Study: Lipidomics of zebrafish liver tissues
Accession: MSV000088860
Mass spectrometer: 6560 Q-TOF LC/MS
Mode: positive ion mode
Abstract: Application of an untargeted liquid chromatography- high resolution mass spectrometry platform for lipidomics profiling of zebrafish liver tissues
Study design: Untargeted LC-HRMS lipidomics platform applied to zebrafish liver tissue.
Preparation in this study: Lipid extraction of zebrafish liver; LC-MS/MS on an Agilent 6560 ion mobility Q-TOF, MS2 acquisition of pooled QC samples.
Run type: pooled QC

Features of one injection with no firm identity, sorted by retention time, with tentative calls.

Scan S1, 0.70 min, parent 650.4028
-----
89.059   100 [C4H9O2+]
87.043   28 [C4H7O2+]
133.086   25 [C6H13O3+]
371.223   24
155.070   22 [C8H11O3+]
73.027   20
131.071   19 [C6H11O3+]
73.064   17
484.921   16
169.982   16
-----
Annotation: Likely formula C28H56O15 ([M+NH4]+, ion C28H60NO15+). (p = 0.83).
Ranked candidates: COC(=O)CCOCCOCCOCCOCCOCCOCCOCCOCCOCCOCCOCCOCCO as [M+NH4]+, p=24%; CC(=O)OCCOCCOCCOCCOCCOCCOCCOCCOCCOCCOCCOCCOCCO as [M+NH4]+, p=9%; NOCCOCCOCCOCCOCCOCCOCCOCCOCCOCCOCCOCCOCCOCCO as [M+H]+, p=7%; O=CCOCCOCCOCCOCCOCCOCCOCCOCCOCCOCCOCCOCCOCCO as [M+NH4]+ (in silico), p=3%; none of these, p=57%

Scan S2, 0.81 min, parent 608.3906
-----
89.059   100 [C4H9O2+ (piece *CCOCCO)]
133.086   21 [C6H13O3+ (piece *CCOCCOCCO)]
129.054   11 [C6H9O3+]
177.113   10
87.042   10
267.044   8
351.198   5
577.380   5
489.274   5
481.264   4
-----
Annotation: [M+NH4]+ of C26H54O14: HO-PEG13-OH, OCCOCCOCCOCCOCCOCCOCCOCCOCCOCCOCCOCCOCCO. A better scan would help confirm this. (p = 0.93).
Ranked candidates for C26H54O14 [M+NH4]+: HO-PEG13-OH, OCCOCCOCCOCCOCCOCCOCCOCCOCCOCCOCCOCCOCCO, p=93%; none of these, p=7%

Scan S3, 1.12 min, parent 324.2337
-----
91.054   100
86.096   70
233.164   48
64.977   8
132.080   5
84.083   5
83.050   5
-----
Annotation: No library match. No confident formula. Small ions: 91.054 C7H7+, 86.096 C5H12N+. Possible markers: 91.054 (benzyl or tropylium), 86.096 (leucine or isoleucine immonium).

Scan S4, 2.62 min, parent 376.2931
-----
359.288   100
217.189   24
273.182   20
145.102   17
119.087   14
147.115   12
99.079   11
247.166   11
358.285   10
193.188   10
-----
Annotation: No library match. No confident formula. Small ions: 145.102 C11H13+.

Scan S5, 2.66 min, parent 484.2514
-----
227.082   100 [C12H16ClO2+]
73.064   93 [C4H9O+]
89.058   19
105.032   13 [C7H5O+]
71.087   13
228.085   12
101.058   9
177.111   9
131.050   7
200.233   7
-----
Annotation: Ion formula probably C25H39ClNO6+. A better scan would help confirm this. (p = 0.56).
Ranked candidates for C25H35ClO6 [M+NH4]+: CC(C)(c1ccc(OCC(O)CCl)cc1)c1ccc(OCC(O)COCCCCO)cc1, p=14%; COCC(C)OCC(O)COc1ccc(C(C)(C)c2ccc(OCC(O)CCl)cc2)cc1 (in silico), p=7%; none of these, p=79%

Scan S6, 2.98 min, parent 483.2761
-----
483.269   100 [precursor]
73.065   32 [C4H9O+]
173.094   29 [C10H14NaO+]
89.060   21
133.086   20
209.079   20 [C9H14NaO4+]
77.039   16 [C6H5+]
85.101   9 [C6H13+]
341.014   8
227.087   4 [C18H11+]
-----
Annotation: Ion formula probably C27H40NaO6+. This ion alone may not settle the call. (p = 0.72)

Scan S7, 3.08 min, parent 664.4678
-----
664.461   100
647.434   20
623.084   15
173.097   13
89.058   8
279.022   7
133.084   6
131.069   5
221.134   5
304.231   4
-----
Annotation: Ion formula probably C34H66NO11+. A better scan would help confirm this.

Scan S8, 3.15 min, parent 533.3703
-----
533.368   100 [precursor]
516.359   39
98.985   31
155.048   24 [C11H7O+]
183.102   15 [C10H15O3+]
517.360   14
211.109   12
483.410   11
278.221   9
404.235   9
-----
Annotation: [M+Na]+ of C26H54O9; a weak lead is CCCCCCCCCCOCCOCCOCCOCCOCCOCCOCCOCCO or something close to it. This ion alone may not settle the call. (p = 0.50)

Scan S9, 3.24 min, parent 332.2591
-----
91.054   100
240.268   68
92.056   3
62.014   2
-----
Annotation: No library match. Ranked ion formulas (unconfirmed): C21H34NO2+ (score 0.48, explains 77%). Small ions: 91.054 C7H7+. Possible markers: 91.054 (benzyl or tropylium).

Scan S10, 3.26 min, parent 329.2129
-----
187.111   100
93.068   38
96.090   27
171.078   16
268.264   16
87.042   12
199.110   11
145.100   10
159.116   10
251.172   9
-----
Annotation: Ion formula probably C21H29O3+.

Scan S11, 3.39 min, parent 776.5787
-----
223.153   100 [C10H23O5+]
109.064   70 [C7H9O+]
175.096   27 [C8H15O4+]
759.550   25 [C38H79O14+ (NH3 lost)]
694.368   23
525.304   23
759.459   22
723.538   22
620.250   19
133.088   18
-----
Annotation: [M+NH4]+ of C38H78O14; a weak lead is CCCCCCCCCCCCOCCOCCOCCOCCOCCOCCOCCOCCOCCOCCOCCOCCOCCO or something close to it. A better scan would help confirm this. (p = 0.65).
Ranked candidates for C38H78O14 [M+NH4]+: CCCCCCCCCCCCOCCOCCOCCOCCOCCOCCOCCOCCOCCOCCOCCOCCOCCO, p=65%; none of these, p=35%

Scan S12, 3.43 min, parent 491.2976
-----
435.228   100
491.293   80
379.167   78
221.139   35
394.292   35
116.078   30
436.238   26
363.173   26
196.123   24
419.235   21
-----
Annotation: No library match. Ranked ion formulas (unconfirmed): C27H43N2O4S+ (score 0.10, explains 69%). Precursor loses C4H8 to 435.228.

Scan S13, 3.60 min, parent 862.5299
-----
184.072   100 [C5H15NO4P+]
862.525   41 [precursor]
484.211   16 [C23H35NO8P+]
124.995   12
104.104   10
437.201   6
459.251   5
-----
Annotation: Ion formula probably C47H77NO11P+. (p = 0.66)

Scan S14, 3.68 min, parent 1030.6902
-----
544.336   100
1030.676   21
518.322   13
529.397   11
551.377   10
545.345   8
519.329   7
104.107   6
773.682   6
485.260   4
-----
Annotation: Ion formula probably C48H103N3NaO14P2+. This ion alone may not settle the call. Some main peaks are unassigned, so the spectrum may be mixed.

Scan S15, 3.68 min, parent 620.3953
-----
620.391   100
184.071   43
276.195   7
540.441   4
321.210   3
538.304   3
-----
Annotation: The ion is C31H59NO9P+. A better scan would help confirm this.

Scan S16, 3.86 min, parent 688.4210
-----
688.417   100 [precursor]
629.345   18 [C30H55NaO10P+ (C3H9N lost)]
199.125   17
619.605   4
630.349   4
89.057   4
503.308   4
430.077   4
96.086   2
629.841   1
-----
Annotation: Probably PC 25:1;O2, C33H64NO10P, as [M+Na]+. (p = 0.83)

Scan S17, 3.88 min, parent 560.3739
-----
501.295   100 [C24H47NaO7P+ (C3H9N lost)]
104.107   57 [C5H14NO+]
468.214   10
524.895   9
560.368   6 [precursor]
146.981   6 [C2H5NaO4P+]
86.096   5 [C5H12N+]
502.300   5
-----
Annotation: Likely formula C27H56NO7P ([M+Na]+, ion C27H56NNaO7P+). Class: Glycerophospholipids. (p = 0.95)

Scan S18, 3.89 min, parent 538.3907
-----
104.107   100 [C5H14NO+]
73.065   30 [C4H9O+]
538.387   20 [precursor]
117.069   14 [C9H9+]
97.066   7 [C6H9O+]
283.261   6
184.072   6
135.080   5 [C9H11O+]
281.175   5 [C16H25O4+]
120.964   4
-----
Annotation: Tentatively the lipid LPC 19:0 (C27H56NO7P, [M+H]+). (p = 0.57)

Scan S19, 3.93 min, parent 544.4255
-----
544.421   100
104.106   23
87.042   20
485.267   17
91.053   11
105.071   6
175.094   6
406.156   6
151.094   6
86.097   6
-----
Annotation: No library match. No confident formula. Small ions: 105.071 C8H9+, 86.097 C5H12N+. Possible markers: 86.097 (leucine or isoleucine immonium).

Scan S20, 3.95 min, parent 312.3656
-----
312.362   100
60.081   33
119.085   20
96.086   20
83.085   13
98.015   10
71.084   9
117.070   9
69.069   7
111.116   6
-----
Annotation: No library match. No confident formula. Small ions: 111.116 C8H15+, 83.085 C6H11+, 69.069 C5H9+, 60.081 C3H10N+.

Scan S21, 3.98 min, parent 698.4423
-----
698.434   100 [precursor]
515.360   17
639.361   17 [C32H57NaO9P+ (C3H9N lost)]
361.065   11
367.266   9
526.324   9 [C26H50NNaO6P+]
241.042   8
628.698   7
167.977   6
165.167   5
-----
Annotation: Ion formula probably C35H66NNaO9P+.

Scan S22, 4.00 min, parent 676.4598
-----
184.073   100 [C5H15NO4P+]
323.196   43 [C15H32O5P+]
376.318   28
676.451   16 [precursor]
377.266   10 [C23H37O4+]
363.892   8
324.195   4
461.365   4
347.198   4
482.346   3
-----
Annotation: Ion formula probably C35H67NO9P+. (p = 0.75)

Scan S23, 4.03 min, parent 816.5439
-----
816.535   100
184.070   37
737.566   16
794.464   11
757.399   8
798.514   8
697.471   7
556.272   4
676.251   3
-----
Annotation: Ion formula probably C43H79NO11P+.

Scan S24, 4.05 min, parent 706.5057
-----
184.073   100 [C5H15NO4P+]
706.497   20 [precursor]
185.074   13
125.001   12
281.225   7
223.133   7 [C13H19O3+]
635.529   6
376.316   5
260.201   5 [C17H26NO+]
356.179   3
-----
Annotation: Probably PC 29:1;O, C37H72NO9P, as [M+H]+. This ion alone may not settle the call. (p = 0.73)

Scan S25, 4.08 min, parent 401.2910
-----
85.064   100 [C5H9O+]
109.064   69 [C7H9O+]
61.987   57
91.054   44 [C7H7+]
97.102   39 [C7H13+]
281.183   32
312.297   30
283.263   28 [C18H35O2+]
369.241   20
217.103   18
-----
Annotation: Likely formula C20H42O6 ([M+Na]+, ion C20H42NaO6+). This ion alone may not settle the call. (p = 0.78)

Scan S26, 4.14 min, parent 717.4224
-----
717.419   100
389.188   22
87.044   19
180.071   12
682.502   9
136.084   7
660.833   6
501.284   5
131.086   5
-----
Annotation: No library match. No confident formula. Small ions: 131.086 C10H11+, 87.044 C4H7O2+.

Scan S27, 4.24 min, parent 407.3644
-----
81.018   100
94.026   64 [C3H5NNaO+]
250.178   54 [C13H25NNaO2+]
150.088   37
346.310   25 [C21H41NNaO+ (C2H7NO lost)]
100.110   14
95.033   12
316.270   11
107.087   11
266.176   9
-----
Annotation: [M+Na]+ of C23H48N2O2; a weak lead is N,N-dimethyl-3-(octadecanoylamino)propan-1-amine oxide, CCCCCCCCCCCCCCCCCC(=O)NCCC[N+](C)(C)[O-] or something close to it. This ion alone may not settle the call. (p = 0.53)

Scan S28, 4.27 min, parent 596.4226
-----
137.060   100 [C8H9O2+]
403.361   32
415.032   29
71.086   29 [C5H11+]
194.161   15
251.127   13 [C14H19O4+]
133.086   10
323.257   9 [C20H35O3+]
297.281   9
210.181   7
-----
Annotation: Likely formula C33H54O8 ([M+NH4]+, ion C33H58NO8+). A better scan would help confirm this. (p = 0.87)

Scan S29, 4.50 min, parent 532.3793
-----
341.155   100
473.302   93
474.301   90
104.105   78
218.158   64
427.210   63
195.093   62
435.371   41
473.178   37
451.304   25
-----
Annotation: Ion formula probably C26H56NNaO6P+.

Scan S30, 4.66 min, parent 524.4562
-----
89.059   100
133.084   68
104.107   57
117.069   55 [C9H9+]
198.035   37
60.044   36
506.359   27
281.050   25
184.073   22
251.124   20
-----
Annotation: Ion formula probably C28H62NO7+. This spectrum alone may not be enough to confirm it. (p = 0.74)
